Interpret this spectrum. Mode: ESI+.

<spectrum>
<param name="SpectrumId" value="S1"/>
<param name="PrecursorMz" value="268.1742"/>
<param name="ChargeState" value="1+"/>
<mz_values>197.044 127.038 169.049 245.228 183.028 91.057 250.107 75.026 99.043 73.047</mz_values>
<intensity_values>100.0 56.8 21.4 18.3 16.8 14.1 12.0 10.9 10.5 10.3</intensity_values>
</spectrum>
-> Ion formula probably C11H26NO6+. The call may need more than this one scan. Retention 1.3 min.

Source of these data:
Listed for the study as a whole: environmental samples, Synechococcus
Instrument: Q Exactive Plus
Preparation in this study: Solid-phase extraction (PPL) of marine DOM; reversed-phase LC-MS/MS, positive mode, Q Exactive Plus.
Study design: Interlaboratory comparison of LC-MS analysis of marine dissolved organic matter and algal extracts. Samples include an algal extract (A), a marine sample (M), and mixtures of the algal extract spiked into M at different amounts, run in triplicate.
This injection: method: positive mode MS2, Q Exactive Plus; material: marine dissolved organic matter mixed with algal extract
Project: DOM Inter-Laboratory-LCMS-2021-Lab030
Tags: DOM, Interlab study
